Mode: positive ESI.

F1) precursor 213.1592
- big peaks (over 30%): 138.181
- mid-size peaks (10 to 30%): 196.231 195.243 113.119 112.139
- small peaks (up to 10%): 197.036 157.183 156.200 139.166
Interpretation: Ion formula probably C11H21N2O2+. Much of the strong signal is not assigned to this ion. Eluted at 1835 s.

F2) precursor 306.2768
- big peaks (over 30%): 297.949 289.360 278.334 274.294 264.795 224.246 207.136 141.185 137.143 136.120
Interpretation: Ion formula probably C18H37NNaO+. Another ion of the same compound would help confirm this. Much of the strong signal is not assigned to this ion. Eluted at 1838 s.

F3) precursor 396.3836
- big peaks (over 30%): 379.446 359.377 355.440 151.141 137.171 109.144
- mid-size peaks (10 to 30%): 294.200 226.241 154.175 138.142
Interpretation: Ion formula probably C25H50NO2+. A better scan would help confirm this. Eluted at 1839 s.

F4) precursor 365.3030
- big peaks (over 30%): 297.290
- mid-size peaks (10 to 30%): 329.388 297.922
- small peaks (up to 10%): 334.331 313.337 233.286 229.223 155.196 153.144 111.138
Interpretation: Ion formula probably C23H41O3+. A better scan would help confirm this. Much of the strong signal is not assigned to this ion. Eluted at 1841 s.

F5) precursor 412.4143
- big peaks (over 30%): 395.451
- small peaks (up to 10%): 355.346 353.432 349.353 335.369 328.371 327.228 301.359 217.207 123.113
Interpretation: Ion formula probably C26H54NO2+. Much of the strong signal is not assigned to this ion. Eluted at 1849 s.

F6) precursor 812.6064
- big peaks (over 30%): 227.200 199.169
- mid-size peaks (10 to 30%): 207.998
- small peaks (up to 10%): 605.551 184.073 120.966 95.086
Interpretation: [M+NH4]+ of C42H82O13; probably CCCCCCCCCCCC(=O)OCCOCCOCCOCCOCCOCCOCCOCCOCCOCCOC(=O)CCCCCCCCC or a near isomer. Eluted at 1852 s.
Annotated peaks: 227.200 C14H27O2+; 199.169 C12H23O2+

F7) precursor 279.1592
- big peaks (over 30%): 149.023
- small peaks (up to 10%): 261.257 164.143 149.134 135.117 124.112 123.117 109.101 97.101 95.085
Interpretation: [M+H]+ of C16H22O4; a weak lead is Dibutyl phthalate, CCCCOC(=O)c1ccccc1C(=O)OCCCC or something close to it. Class: Benzene and substituted derivatives. Eluted at 1855 s.
Candidates for C16H22O4 [M+H]+, with the chance of each: Dibutyl phthalate, CCCCOC(=O)c1ccccc1C(=O)OCCCC 0.52; Diisobutyl phthalate, CC(C)COC(=O)c1ccccc1C(=O)OCC(C)C 0.07; MEHP, CCCCC(CC)COC(=O)c1ccccc1C(=O)O 0.05; something else 0.36
Annotated peaks: 149.023 C8H5O3+ (C8H18O lost)

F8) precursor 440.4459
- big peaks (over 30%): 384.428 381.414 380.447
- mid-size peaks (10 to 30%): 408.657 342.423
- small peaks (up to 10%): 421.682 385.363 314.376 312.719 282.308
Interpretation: Ion formula probably C28H58NO2+. A better scan would help confirm this. Much of the strong signal is not assigned to this ion. Eluted at 1857 s.

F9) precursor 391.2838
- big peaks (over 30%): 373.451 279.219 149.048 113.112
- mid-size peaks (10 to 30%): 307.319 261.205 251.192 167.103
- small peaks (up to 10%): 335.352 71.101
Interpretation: Ion formula probably C24H39O4+. A better scan would help confirm this. Much of the strong signal is not assigned to this ion. Eluted at 1865 s.

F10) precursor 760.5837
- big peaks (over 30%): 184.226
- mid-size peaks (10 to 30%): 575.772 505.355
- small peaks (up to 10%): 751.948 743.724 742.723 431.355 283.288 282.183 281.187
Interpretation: The ion is C42H83NO8P+. Much of the strong signal is not assigned to this ion. Eluted at 1867 s.

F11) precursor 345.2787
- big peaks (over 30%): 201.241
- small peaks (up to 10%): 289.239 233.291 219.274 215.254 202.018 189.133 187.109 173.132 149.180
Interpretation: The ion is C23H37O2+. A better scan would help confirm this. Much of the strong signal is not assigned to this ion. Eluted at 1869 s.

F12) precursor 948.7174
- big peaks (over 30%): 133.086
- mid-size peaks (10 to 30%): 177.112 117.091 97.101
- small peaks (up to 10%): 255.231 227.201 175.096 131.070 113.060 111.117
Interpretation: [M+NH4]+ of C48H98O16; a weak lead is CCCCCCCCCCCCCCCCCCOCCOCCOCCOCCOCCOCCOCCOCCOCCOCCOCCOCCOCCOCCOCCO or something close to it. Eluted at 1870 s.
Candidates for C48H98O16 [M+NH4]+, with the chance of each: CCCCCCCCCCCCCCCCCCOCCOCCOCCOCCOCCOCCOCCOCCOCCOCCOCCOCCOCCOCCOCCO 0.61; something else 0.39
Annotated peaks: 255.231 C16H31O2+; 227.201 C14H27O2+; 177.112 C8H17O4+; 133.086 C6H13O3+; 131.070 C6H11O3+; 117.091 C6H13O2+; 111.117 C8H15+; 97.101 C7H13+

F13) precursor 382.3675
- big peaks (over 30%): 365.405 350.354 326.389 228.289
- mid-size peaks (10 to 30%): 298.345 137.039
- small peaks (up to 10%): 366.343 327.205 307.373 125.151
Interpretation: Ion formula probably C24H48NO2+. A better scan would help confirm this. Eluted at 1872 s.

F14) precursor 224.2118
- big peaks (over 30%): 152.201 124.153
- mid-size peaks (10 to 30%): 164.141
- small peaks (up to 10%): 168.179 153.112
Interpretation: The ion is C13H26N3+. A better scan would help confirm this. Much of the strong signal is not assigned to this ion. Eluted at 1880 s.

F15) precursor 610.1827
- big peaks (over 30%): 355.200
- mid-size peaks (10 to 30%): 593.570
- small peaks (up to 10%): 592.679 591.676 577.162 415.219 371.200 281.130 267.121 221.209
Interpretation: Likely siloxane background ion. A better scan would help confirm this. Eluted at 1881 s.

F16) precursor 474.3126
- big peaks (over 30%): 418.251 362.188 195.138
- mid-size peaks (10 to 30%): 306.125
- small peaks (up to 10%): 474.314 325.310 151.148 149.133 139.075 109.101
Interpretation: Losses from the precursor: C4H8 to 418.251. Ranked ion formulas (unconfirmed): C28H45NO3P+ (93% of fragment height). Eluted at 1883 s.

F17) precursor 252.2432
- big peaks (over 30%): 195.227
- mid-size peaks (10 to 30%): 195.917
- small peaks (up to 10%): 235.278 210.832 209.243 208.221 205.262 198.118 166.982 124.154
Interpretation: The ion is C15H30N3+. A better scan would help confirm this. Much of the strong signal is not assigned to this ion. Eluted at 1884 s.

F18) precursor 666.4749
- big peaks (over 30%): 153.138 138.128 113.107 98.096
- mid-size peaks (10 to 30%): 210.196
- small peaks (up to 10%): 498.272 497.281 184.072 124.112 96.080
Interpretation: By mass alone: 153.138 C9H17N2+, 138.128 C9H16N+, 124.112 C8H14N+, 113.107 C6H13N2+, 98.096 C6H12N+, 96.080 C6H10N+. Eluted at 1884 s.

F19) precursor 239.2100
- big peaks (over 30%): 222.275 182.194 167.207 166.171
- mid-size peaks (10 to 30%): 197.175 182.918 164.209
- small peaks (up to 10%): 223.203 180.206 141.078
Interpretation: Ion formula probably C14H27N2O+. A better scan would help confirm this. Much of the strong signal is not assigned to this ion. Eluted at 1886 s.

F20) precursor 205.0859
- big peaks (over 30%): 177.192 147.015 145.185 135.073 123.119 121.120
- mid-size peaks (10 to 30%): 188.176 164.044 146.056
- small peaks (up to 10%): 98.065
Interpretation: Ion formula probably C12H13O3+. A better scan would help confirm this. Much of the strong signal is not assigned to this ion. Eluted at 1895 s.

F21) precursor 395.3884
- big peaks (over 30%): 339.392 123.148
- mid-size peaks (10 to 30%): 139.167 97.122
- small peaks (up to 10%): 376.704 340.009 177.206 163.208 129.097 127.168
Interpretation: The ion is C26H51O2+. A better scan would help confirm this. Much of the strong signal is not assigned to this ion. Eluted at 1904 s.

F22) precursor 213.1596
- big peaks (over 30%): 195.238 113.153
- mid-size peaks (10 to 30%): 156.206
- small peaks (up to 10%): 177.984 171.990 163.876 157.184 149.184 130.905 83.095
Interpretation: The ion is C11H21N2O2+. A better scan would help confirm this. Much of the strong signal is not assigned to this ion. Eluted at 1909 s.

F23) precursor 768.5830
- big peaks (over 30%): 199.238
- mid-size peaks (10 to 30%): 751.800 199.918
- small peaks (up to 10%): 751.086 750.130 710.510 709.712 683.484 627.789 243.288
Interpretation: Ion formula probably C40H82NO12+. A better scan would help confirm this. Much of the strong signal is not assigned to this ion. Eluted at 1912 s.

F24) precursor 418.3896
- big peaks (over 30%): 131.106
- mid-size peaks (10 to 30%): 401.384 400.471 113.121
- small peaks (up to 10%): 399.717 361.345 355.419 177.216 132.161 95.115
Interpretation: Ranked ion formulas (unconfirmed): C24H52NO4+ (35% of fragment height). Eluted at 1915 s.

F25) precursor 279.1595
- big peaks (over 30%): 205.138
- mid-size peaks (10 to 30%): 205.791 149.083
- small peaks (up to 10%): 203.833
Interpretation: Ion formula probably C16H23O4+. A better scan would help confirm this. Much of the strong signal is not assigned to this ion. Eluted at 1919 s.

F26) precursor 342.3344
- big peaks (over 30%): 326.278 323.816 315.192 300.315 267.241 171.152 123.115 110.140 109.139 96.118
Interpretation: Ion formula probably C21H44NO2+. A better scan would help confirm this. Much of the strong signal is not assigned to this ion. Eluted at 1920 s.

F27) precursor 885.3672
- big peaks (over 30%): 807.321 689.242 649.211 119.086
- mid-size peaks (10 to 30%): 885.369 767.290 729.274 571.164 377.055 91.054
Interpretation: [M+H]+ of C53H58O8P2; best candidate, uncertain: CC(C)(c1ccccc1)c1ccc(OP2(=O)OCC3(CO2)COP(=O)(Oc2ccc(C(C)(C)c4ccccc4)cc2C(C)(C)c2ccccc2)OC3)c(C(C)(C)c2ccccc2)c1. Eluted at 1923 s.
Candidates for C53H58O8P2 [M+H]+, with the chance of each: CC(C)(c1ccccc1)c1ccc(OP2(=O)OCC3(CO2)COP(=O)(Oc2ccc(C(C)(C)c4ccccc4)cc2C(C)(C)c2ccccc2)OC3)c(C(C)(C)c2ccccc2)c1 0.70; something else 0.30
Annotated peaks: 885.369 C53H59O8P2+ (precursor); 807.321 C47H53O8P2+ (C6H6 lost); 729.274 C41H47O8P2+ (C12H12 lost); 377.055 C14H19O8P2+; 119.086 C9H11+; 91.054 C7H7+

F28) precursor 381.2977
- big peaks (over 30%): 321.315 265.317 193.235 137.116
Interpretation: Ion formula probably C21H42NaO4+. A better scan would help confirm this. Eluted at 1926 s.

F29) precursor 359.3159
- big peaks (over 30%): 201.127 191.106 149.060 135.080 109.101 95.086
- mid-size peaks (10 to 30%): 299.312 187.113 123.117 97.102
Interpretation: The ion is C21H43O4+. Eluted at 1927 s.

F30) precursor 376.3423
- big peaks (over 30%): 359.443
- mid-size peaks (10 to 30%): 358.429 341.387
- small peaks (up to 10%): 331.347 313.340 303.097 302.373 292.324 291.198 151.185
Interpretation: Ion formula probably C21H46NO4+. Another ion of the same compound would help confirm this. Eluted at 1930 s.

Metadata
Source: Homo sapiens
Instrument: LTQ Orbitrap Velos
Study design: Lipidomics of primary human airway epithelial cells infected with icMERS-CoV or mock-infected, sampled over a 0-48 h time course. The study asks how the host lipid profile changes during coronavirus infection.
Material: primary human airway epithelial cells
Method: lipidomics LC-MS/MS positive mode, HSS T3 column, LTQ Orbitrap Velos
Time: 0 h
Treatment: icMERS-CoV infection
Data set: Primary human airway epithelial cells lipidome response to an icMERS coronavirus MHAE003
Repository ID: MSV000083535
